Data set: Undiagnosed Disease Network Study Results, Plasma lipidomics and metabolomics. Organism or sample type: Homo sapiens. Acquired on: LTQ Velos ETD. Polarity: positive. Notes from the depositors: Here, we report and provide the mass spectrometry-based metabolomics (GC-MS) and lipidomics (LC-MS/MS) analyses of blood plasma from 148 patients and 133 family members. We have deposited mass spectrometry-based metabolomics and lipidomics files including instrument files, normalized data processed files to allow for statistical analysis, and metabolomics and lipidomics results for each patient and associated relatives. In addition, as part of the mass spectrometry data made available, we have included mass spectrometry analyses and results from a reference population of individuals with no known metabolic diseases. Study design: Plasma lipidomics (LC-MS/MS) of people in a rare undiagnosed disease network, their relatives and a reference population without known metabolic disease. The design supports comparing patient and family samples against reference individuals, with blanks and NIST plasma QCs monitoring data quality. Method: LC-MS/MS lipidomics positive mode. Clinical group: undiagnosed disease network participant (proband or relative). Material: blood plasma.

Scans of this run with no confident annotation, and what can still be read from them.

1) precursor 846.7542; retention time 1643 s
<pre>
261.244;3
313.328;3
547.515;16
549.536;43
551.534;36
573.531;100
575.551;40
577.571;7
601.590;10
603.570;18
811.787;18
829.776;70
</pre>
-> Composition C53H100NO6+; not identified further. This scan alone may not settle the call.

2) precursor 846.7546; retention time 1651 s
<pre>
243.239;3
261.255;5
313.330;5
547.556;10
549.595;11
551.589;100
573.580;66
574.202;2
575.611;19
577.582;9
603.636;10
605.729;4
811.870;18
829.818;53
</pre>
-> Best ion formula, uncertain: C53H100NO6+. This scan alone may not settle the call.

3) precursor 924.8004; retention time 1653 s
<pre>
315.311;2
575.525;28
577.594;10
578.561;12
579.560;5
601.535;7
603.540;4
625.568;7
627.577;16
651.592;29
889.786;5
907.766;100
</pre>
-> Best ion formula, uncertain: C59H106NO6+.

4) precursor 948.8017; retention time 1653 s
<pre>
293.253;2
311.269;3
341.333;3
603.549;100 "C43H71O+"
627.576;13
647.556;10
649.548;10
651.528;5
913.839;2
931.848;36
</pre>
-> C61H106NO6+; most likely C61H102O6 as [M+NH4]+. No structure assigned. Class: Glycerolipids. This scan alone may not settle the call.

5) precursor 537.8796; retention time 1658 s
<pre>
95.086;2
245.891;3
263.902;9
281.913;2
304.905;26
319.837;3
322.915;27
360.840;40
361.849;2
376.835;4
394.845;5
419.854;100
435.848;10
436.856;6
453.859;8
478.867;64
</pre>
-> Reads as inorganic or metal-containing ion.

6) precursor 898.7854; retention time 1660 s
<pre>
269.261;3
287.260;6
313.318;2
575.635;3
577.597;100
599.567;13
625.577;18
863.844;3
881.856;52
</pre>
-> Best ion formula, uncertain: C57H104NO6+.

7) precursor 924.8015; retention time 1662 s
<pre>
269.247;3
287.258;7 "C17H35O3+"
577.600;3
601.610;2
603.593;100
605.564;2
623.575;15 "C43H75O2+"
625.587;17
627.582;12
651.596;3
889.857;6
907.840;72
</pre>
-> Best ion formula, uncertain: C59H106NO6+.

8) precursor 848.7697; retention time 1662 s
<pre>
549.564;100 "C37H73O2+"
551.509;4
575.627;76
577.546;49
603.602;11
831.841;20
</pre>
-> Best ion formula, uncertain: C53H102NO6+. This scan alone may not settle the call.

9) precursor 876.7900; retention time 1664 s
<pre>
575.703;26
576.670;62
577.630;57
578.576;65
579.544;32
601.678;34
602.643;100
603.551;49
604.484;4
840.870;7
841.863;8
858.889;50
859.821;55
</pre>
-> Best ion formula, uncertain: C55H104NO6+. What was isolated is the M+2 isotope of that ion.

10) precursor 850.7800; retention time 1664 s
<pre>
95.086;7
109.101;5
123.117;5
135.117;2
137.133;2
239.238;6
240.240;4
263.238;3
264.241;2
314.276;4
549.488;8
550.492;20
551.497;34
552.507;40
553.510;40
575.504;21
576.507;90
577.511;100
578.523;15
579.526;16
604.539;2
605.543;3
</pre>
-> Best ion formula, uncertain: C53H102NO6+. What was isolated is the M+2 isotope of that ion.

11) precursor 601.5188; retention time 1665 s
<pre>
93.070;8 "C7H9+"
95.085;33 "C7H11+"
97.101;11 "C7H13+"
107.086;9 "C8H11+"
109.101;24 "C8H13+"
111.117;6 "C8H15+"
121.101;20 "C9H13+"
123.117;15 "C9H15+"
133.101;5 "C10H13+"
135.117;20 "C10H15+"
137.133;7 "C10H17+"
147.117;5 "C11H15+"
149.133;11 "C11H17+"
151.148;5 "C11H19+"
161.133;6 "C12H17+"
163.148;7 "C12H19+"
245.227;6 "C18H29+"
247.243;7 "C18H31+"
263.238;17 "C18H31O+"
265.253;14 "C18H33O+"
545.494;6 "C36H65O3+"
601.520;100 "precursor"
</pre>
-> C39H69O4+; most likely C39H70O5 as [M+H-H2O]+. No structure assigned.

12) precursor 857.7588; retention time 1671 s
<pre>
95.085;16 "C7H11+"
97.101;6 "C7H13+"
109.101;13 "C8H13+"
111.117;3 "C8H15+"
121.101;4 "C9H13+"
123.117;8 "C9H15+"
135.117;5 "C10H15+"
137.133;5 "C10H17+"
147.117;2 "C11H15+"
151.148;3 "C11H19+"
165.164;2 "C12H21+"
239.237;5 "C16H31O+"
279.233;2 "C18H31O2+"
307.263;2 "C20H35O2+"
313.275;16 "C19H37O3+"
509.474;4 "C36H61O+"
527.484;33 "C36H63O2+"
545.494;49 "C36H65O3+"
601.520;30 "C39H69O4+"
617.515;5 "C39H69O5+"
839.751;5 "C55H99O5+"
857.760;100 "precursor"
</pre>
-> C55H101O6+; most likely C55H100O6 as [M+H]+. No structure assigned.

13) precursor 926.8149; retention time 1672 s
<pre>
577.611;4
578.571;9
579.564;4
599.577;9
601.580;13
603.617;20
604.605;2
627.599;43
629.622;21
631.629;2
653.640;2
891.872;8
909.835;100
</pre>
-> Composition C59H108NO6+; not identified further. This scan alone may not settle the call. Some main peaks are unassigned, so the spectrum may be mixed.

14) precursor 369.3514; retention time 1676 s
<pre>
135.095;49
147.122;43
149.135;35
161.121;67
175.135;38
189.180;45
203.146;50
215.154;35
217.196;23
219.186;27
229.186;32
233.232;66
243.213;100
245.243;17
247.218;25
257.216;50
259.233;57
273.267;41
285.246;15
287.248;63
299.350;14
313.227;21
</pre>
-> Best ion formula, uncertain: C27H45+. This scan alone may not settle the call. Some main peaks are unassigned, so the spectrum may be mixed.

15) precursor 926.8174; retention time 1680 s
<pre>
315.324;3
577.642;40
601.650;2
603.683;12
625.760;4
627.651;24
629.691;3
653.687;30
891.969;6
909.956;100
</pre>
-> Best ion formula, uncertain: C59H108NO6+. This scan alone may not settle the call.

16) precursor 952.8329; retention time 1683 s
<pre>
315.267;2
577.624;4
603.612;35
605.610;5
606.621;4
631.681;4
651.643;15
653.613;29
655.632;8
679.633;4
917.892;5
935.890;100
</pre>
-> Composition C61H110NO6+; not identified further. This scan alone may not settle the call. Some main peaks are unassigned, so the spectrum may be mixed.

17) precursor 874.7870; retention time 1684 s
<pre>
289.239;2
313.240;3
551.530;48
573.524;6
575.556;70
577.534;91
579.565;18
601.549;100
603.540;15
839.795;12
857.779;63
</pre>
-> Best ion formula, uncertain: C55H104NO6+.

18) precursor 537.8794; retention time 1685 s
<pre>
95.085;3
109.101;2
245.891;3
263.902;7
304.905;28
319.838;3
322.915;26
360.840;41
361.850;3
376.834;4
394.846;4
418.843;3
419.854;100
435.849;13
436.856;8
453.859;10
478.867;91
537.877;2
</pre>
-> Reads as inorganic or metal-containing ion.

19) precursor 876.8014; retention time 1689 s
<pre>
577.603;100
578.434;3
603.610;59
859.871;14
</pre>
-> Composition C55H106NO6+; not identified further. This scan alone may not settle the call.

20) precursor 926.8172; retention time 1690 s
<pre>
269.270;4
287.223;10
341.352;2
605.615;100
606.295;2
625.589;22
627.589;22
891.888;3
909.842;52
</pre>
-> Best ion formula, uncertain: C59H108NO6+. This scan alone may not settle the call.

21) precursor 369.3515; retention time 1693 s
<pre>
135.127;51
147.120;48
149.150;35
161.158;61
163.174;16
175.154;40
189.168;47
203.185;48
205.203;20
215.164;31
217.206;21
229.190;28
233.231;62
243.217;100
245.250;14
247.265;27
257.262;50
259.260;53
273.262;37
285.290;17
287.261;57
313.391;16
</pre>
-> Best ion formula, uncertain: C27H45+. This scan alone may not settle the call. Some main peaks are unassigned, so the spectrum may be mixed.

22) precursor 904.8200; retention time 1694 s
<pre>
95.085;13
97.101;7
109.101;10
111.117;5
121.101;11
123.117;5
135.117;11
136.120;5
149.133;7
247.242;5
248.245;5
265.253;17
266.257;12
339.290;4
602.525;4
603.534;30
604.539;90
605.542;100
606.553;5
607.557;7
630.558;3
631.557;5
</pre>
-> Best ion formula, uncertain: C57H108NO6+. What was isolated is the M+2 isotope of that ion.
